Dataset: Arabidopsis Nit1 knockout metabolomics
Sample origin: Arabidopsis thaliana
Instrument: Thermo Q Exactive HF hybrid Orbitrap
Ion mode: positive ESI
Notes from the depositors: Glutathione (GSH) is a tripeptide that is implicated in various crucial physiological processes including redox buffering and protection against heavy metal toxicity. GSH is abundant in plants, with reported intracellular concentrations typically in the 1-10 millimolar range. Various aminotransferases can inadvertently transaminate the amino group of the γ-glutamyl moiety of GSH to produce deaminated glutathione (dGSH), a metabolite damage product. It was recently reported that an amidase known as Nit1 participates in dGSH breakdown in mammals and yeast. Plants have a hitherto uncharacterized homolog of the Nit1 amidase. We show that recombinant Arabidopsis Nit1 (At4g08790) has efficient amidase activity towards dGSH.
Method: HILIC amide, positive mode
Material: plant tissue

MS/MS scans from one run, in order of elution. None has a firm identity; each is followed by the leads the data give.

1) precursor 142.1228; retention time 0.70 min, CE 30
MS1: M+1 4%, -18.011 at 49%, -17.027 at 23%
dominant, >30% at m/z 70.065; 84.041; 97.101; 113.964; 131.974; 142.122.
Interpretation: Ion formula probably C8H16NO+. May be an in-source fragment.

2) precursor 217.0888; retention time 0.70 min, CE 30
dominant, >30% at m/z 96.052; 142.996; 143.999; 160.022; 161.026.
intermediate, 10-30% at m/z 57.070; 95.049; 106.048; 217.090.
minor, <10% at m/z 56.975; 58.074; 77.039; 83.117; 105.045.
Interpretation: Probably not a sample metabolite as such: magnesium adduct ion, MgC4H16N3O4Na+. (p = 0.55)

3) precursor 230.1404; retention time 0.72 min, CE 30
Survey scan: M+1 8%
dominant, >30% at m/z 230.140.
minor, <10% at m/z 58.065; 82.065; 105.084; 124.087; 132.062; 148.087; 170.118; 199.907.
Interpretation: Ion formula probably C12H16N5+. This scan alone may not settle the call. (p = 0.76).
Fragment ions: 58.065: C3H8N+ | 82.065: C5H8N+ | 124.087: C6H10N3+ | 148.087: C8H10N3+ | 230.140: C12H16N5+ (precursor)

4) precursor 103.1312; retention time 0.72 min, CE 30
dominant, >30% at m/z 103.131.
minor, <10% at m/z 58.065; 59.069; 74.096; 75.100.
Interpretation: Composition C6H16N+; not identified further. The selected precursor is its M+1 isotope peak.

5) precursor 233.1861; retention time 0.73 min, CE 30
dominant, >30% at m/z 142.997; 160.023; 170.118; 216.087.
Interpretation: Ion formula probably C11H25N2O3+. Some main peaks are unassigned, so the spectrum may be mixed. The spectrum may be mixed.

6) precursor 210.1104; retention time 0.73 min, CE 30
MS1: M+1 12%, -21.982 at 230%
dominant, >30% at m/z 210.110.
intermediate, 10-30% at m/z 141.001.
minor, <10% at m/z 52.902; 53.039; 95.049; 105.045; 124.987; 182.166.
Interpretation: Composition C9H17NNaO3+; not identified further. This ion alone may not settle the call.

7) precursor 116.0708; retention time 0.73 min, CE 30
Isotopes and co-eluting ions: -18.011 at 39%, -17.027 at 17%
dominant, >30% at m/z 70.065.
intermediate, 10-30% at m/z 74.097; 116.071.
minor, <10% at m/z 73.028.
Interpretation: Likely formula C5H9NO2 ([M+H]+, ion C5H10NO2+). Likely class: Carboxylic acids and derivatives. (p = 0.84).
Fragment ions: 70.065: C4H8N+ | 73.028: C3H5O2+ | 116.071: C5H10NO2+ (precursor)
Ranked candidates for C5H9NO2 [M+H]+: Proline, O=C(O)C1CCCN1, p=36% | none of these, p=64%

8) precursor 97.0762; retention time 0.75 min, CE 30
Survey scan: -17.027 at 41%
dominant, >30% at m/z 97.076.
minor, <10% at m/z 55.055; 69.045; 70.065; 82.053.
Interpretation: Likely formula C5H8N2 ([M+H]+, ion C5H9N2+). (p = 0.82).
Fragment ions: 55.055: C4H7+ | 69.045: C3H5N2+ | 70.065: C4H8N+ | 97.076: C5H9N2+ (precursor)
Ranked candidates for C5H8N2 [M+H]+: 5-ethyl-1H-imidazole, CCc1cnc[nH]1, p=11% | 2-ethyl-1H-imidazole, CCc1ncc[nH]1, p=4% | none of these, p=85%

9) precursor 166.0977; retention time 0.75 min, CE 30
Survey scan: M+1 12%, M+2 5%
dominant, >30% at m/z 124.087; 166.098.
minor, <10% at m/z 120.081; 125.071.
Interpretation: Likely formula C8H11N3O ([M+H]+, ion C8H12N3O+). (p = 0.85).
Fragment ions: 124.087: C6H10N3+ | 125.071: C6H9N2O+ | 166.098: C8H12N3O+ (precursor)

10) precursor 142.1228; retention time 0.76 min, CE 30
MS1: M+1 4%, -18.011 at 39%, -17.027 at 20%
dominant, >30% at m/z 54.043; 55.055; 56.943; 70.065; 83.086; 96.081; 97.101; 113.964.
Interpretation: Composition C8H16NO+; not identified further. (p = 1.00).
Fragment ions: 55.055: C4H7+ | 70.065: C4H8N+ | 83.086: C6H11+ | 96.081: C6H10N+ | 97.101: C7H13+
Ranked candidates for C8H17NO2 [M+H-H2O]+: Pregabalin, CC(C)CC(CN)CC(=O)O, p=14% | none of these, p=86%

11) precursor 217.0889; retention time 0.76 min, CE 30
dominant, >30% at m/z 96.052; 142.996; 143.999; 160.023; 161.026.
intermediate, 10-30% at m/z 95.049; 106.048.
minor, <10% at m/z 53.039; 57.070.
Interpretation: Probably not a sample metabolite as such: magnesium adduct ion, MgC4H16N3O4Na+. (p = 0.55)

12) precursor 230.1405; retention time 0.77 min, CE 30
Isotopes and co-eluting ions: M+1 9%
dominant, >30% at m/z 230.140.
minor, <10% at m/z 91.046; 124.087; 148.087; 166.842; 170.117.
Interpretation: Composition C12H16N5+; not identified further. This scan alone may not settle the call.

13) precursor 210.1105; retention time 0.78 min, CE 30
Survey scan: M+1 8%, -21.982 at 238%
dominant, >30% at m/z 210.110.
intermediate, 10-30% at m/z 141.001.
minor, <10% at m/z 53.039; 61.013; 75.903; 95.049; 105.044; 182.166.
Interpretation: Composition C9H17NNaO3+; not identified further. This ion alone may not settle the call.

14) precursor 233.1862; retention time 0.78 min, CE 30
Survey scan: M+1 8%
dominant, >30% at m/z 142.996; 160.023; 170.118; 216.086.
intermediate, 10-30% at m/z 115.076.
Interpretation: Ion formula probably C11H25N2O3+. Some main peaks are unassigned, so the spectrum may be mixed.

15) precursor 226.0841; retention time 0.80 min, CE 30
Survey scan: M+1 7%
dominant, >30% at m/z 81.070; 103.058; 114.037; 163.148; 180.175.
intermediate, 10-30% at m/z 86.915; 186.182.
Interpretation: Composition C9H17KNO3+; not identified further. This ion alone may not settle the call.

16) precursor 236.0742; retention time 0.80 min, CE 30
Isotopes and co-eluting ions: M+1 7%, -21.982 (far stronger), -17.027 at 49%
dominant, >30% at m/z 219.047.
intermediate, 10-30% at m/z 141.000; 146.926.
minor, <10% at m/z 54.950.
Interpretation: Ion formula probably C12H14NO2S+. (p = 0.54).
Fragment ions: 141.000: C6H5O2S+ | 219.047: C12H11O2S+
